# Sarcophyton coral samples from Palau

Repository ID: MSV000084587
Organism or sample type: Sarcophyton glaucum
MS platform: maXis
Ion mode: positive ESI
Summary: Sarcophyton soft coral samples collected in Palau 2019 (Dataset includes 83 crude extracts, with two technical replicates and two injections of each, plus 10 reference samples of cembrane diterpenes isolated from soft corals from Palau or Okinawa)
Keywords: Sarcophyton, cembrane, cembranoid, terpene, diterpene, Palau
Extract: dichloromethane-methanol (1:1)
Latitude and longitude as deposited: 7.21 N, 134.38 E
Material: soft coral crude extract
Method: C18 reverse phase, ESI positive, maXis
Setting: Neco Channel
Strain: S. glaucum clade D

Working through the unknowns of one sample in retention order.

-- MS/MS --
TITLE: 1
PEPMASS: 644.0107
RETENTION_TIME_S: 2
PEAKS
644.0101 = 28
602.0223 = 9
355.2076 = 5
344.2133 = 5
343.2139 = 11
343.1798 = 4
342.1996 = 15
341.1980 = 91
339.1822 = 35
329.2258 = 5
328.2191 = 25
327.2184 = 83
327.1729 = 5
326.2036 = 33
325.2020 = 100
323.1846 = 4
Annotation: Likely inorganic or metal-containing ion. A better scan would help confirm this.

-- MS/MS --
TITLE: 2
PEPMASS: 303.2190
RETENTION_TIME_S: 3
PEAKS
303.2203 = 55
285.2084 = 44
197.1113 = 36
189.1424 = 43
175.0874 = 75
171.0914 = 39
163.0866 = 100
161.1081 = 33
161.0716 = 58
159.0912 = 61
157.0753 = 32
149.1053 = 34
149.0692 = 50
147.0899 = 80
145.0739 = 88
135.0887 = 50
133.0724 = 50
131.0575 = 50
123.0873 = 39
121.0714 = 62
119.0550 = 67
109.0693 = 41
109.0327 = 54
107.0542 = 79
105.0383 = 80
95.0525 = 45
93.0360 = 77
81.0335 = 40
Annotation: Mass differences fit H2O to 285.2084. By mass alone: 81.0335 C5H5O+. No formula scored well. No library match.

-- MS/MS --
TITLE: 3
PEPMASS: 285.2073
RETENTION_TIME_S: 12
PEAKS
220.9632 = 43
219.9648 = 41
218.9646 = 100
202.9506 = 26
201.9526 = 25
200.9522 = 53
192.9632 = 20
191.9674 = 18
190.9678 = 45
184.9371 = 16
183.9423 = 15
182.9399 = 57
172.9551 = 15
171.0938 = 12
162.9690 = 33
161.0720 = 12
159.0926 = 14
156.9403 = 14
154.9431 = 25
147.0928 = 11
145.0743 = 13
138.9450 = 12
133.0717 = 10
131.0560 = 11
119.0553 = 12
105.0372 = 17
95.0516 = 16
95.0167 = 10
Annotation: Likely inorganic or metal-containing ion.

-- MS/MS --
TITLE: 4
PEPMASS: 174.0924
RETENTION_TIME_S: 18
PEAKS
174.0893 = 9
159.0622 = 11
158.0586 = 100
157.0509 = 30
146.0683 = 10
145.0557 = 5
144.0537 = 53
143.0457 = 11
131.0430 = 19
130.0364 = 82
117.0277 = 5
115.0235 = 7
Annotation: No formula scored well. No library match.

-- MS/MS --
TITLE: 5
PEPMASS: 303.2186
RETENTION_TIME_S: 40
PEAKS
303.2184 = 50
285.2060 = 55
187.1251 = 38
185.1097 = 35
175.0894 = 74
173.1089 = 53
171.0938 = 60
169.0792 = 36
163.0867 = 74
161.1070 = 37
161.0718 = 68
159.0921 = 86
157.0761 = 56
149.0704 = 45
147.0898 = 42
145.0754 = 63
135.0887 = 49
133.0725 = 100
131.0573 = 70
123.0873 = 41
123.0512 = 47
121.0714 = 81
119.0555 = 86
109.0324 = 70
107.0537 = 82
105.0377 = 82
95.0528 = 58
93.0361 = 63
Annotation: By mass alone: 161.1070 C10H13N2+. No formula scored well. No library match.

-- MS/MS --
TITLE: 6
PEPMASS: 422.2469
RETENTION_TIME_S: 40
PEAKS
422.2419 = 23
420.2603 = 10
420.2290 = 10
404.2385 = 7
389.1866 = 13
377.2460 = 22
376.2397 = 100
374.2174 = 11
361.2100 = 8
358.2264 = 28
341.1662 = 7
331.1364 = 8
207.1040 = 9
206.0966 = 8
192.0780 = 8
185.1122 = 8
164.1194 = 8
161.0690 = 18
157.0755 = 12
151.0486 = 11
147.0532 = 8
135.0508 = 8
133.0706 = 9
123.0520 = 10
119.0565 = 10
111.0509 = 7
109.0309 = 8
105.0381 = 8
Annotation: Mass differences fit CH2O2 to 376.2397. No formula scored well. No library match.

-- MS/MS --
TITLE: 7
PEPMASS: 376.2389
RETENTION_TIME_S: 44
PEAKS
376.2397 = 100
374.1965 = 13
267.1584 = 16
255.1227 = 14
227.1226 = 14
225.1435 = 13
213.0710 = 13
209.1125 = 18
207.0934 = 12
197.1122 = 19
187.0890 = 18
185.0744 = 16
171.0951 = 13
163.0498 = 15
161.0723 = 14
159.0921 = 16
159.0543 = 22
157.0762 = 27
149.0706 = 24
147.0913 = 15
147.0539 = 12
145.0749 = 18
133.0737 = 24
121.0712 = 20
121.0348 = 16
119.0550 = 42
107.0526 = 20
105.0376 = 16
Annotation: No formula scored well. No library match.

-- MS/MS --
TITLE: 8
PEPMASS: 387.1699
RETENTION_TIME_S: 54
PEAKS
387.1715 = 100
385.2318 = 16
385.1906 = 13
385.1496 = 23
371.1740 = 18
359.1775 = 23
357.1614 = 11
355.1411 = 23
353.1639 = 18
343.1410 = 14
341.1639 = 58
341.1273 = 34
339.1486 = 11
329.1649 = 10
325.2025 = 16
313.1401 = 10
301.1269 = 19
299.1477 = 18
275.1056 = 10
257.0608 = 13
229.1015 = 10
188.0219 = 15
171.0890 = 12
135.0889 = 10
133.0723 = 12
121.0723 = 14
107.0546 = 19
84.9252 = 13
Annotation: Mass differences fit CH2O2 to 341.1639, C2H6O to 341.1273. No formula scored well. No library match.

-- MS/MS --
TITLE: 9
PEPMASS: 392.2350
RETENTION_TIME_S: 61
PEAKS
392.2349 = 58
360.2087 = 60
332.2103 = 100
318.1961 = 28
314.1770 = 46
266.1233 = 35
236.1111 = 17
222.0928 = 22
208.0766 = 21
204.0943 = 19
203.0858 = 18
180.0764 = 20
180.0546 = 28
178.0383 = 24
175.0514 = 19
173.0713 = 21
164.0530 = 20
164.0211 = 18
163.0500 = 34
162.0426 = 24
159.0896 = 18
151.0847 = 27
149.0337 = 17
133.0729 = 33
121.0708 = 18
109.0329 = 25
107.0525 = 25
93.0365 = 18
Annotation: Mass differences fit CH4O to 360.2087. No formula scored well. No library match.

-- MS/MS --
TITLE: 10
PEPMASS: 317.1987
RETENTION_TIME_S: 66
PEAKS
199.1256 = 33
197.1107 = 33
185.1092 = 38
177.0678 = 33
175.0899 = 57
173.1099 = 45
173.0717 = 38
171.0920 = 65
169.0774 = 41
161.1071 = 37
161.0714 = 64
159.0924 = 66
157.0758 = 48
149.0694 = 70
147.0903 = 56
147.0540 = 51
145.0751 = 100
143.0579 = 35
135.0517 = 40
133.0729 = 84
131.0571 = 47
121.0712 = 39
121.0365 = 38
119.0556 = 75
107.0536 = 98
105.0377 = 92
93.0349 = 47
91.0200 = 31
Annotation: By mass alone: 161.1071 C10H13N2+. No formula scored well. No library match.

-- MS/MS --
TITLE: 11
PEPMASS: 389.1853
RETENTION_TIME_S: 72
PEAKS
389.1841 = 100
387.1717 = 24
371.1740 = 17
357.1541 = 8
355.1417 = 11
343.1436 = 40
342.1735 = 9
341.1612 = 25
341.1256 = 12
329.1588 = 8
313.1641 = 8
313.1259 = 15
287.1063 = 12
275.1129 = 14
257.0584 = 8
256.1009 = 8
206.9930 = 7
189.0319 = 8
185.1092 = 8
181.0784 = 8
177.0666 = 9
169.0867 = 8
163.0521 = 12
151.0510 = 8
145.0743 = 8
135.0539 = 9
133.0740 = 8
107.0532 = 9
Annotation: Mass differences fit H2O to 371.1740, C2H6O to 343.1436. No formula scored well. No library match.

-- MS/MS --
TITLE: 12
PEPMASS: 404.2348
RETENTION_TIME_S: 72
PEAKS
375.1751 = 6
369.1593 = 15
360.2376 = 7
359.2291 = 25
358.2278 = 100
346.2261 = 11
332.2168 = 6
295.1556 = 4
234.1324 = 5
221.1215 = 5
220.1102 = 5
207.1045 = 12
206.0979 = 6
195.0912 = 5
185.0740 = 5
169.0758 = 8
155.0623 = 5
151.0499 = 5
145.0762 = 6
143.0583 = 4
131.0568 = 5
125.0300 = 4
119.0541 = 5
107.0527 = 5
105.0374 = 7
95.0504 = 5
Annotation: Mass differences fit CH2O2 to 358.2278. No formula scored well. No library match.

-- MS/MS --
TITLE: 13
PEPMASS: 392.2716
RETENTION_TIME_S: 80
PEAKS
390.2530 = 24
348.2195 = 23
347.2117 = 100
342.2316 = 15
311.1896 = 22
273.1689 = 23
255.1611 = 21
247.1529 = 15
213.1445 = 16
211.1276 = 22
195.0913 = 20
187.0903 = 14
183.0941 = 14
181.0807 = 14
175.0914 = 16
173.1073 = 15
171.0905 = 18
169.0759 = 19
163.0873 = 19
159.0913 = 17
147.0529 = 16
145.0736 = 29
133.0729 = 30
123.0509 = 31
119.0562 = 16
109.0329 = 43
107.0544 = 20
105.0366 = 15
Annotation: No formula scored well. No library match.

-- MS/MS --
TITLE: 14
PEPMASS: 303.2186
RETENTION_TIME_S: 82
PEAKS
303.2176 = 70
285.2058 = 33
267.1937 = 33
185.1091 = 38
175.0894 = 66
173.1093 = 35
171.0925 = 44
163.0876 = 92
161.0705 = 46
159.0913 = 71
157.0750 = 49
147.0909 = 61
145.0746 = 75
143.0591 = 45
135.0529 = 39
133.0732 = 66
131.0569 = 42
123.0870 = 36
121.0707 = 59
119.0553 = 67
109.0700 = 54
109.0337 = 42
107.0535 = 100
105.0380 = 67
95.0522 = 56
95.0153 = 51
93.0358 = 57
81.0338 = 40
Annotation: By mass alone: 81.0338 C5H5O+. No formula scored well. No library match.

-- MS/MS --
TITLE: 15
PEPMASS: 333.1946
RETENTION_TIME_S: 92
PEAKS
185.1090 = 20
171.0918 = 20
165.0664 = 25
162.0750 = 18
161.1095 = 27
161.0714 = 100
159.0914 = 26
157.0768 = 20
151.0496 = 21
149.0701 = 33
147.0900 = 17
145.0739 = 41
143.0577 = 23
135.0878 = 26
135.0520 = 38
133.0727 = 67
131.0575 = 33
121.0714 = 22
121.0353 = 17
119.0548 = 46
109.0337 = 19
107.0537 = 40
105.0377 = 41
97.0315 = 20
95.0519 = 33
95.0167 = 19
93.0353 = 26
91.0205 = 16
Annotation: No formula scored well. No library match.

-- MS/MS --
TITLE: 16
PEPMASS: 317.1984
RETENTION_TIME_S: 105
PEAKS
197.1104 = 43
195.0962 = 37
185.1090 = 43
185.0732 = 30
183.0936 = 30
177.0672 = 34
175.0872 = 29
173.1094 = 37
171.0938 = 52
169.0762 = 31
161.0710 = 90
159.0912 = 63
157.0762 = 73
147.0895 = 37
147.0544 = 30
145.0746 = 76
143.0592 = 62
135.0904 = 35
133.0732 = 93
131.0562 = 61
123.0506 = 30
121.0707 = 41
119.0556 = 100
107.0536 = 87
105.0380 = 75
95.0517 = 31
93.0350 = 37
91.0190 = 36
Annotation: No formula scored well. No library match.

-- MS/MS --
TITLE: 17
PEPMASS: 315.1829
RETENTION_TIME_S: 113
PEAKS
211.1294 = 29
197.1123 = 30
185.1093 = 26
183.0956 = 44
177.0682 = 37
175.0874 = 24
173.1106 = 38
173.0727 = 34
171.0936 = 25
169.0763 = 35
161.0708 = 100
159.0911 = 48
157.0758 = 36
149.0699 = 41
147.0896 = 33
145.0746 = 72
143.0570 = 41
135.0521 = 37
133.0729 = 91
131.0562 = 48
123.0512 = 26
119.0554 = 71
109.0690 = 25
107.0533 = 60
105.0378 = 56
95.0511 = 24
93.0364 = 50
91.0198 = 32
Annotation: No formula scored well. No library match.

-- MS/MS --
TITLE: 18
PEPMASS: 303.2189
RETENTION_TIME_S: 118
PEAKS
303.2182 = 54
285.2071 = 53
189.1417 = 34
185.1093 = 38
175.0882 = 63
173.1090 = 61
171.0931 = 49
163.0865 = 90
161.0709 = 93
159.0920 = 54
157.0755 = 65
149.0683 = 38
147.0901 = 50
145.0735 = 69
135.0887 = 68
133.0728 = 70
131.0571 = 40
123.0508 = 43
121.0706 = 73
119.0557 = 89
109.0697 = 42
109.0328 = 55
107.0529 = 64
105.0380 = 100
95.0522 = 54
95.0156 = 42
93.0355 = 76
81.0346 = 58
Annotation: Mass differences fit H2O to 285.2071. No formula scored well. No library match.

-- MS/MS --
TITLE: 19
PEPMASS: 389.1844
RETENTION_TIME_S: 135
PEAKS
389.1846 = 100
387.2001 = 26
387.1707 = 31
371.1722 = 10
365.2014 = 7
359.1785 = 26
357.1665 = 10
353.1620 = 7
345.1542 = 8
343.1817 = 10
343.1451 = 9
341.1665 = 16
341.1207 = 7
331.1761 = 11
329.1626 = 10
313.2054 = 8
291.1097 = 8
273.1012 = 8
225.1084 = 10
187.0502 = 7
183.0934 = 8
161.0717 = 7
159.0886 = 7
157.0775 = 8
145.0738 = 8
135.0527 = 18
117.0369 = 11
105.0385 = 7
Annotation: Mass differences fit H2O to 371.1722, 2 H2O to 353.1620, C2H4O2 to 329.1626. No formula scored well. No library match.
